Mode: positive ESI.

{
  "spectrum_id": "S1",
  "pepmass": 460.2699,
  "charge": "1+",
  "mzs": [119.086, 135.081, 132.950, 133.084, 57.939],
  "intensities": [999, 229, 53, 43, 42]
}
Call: Formula candidates: C26H38NO6+ (score 0.58, explains 70%). Under C26H38NO6+: fragments: 135.081 C9H11O+, 119.086 C9H11+. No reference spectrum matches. It comes off at 282 s.

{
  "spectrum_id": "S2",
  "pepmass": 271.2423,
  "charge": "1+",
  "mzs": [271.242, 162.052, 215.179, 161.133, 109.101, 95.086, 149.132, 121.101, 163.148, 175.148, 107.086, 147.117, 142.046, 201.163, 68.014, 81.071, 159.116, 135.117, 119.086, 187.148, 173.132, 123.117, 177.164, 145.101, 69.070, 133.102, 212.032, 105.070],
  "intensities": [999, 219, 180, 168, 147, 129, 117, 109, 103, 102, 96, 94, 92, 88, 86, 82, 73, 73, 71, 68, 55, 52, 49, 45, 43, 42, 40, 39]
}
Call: The ion is C20H31+. It comes off at 267 s.
Peak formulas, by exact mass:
271.242 = precursor
215.179 = C16H23+ loss of C4H8
201.163 = C15H21+ loss of C5H10
187.148 = C14H19+ loss of C6H12
177.164 = C13H21+ loss of C7H10
175.148 = C13H19+ loss of C7H12
173.132 = C13H17+ loss of C7H14
163.148 = C12H19+ loss of C8H12
161.133 = C12H17+ loss of C8H14
159.116 = C12H15+ loss of C8H16
149.132 = C11H17+ loss of C9H14
147.117 = C11H15+ loss of C9H16
145.101 = C11H13+ loss of C9H18
135.117 = C10H15+ loss of C10H16
133.102 = C10H13+ loss of C10H18
123.117 = C9H15+ loss of C11H16
121.101 = C9H13+ loss of C11H18
119.086 = C9H11+ loss of C11H20
109.101 = C8H13+ loss of C12H18
107.086 = C8H11+ loss of C12H20
105.070 = C8H9+ loss of C12H22
95.086 = C7H11+ loss of C13H20
81.071 = C6H9+ loss of C14H22
69.070 = C5H9+

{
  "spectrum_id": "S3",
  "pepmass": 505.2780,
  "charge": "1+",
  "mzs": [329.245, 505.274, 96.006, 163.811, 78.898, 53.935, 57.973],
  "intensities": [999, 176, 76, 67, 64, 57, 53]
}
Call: Best ion formula, uncertain: C26H42NaO8+. It comes off at 267 s.
Peak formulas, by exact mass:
505.274 = precursor
329.245 = C20H34NaO2+ loss of C6H8O6

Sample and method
Species: Homo sapiens
Acquired on: Q Exactive
Material: blood plasma
Extract: methanol-water (1:1)
Treatment: anti-inflammatory diet
Clinical group: rheumatoid arthritis
Time: visit T2
Method: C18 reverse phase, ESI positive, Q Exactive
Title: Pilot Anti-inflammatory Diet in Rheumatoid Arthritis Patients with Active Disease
Keywords: rheumatoid arthritis, diet
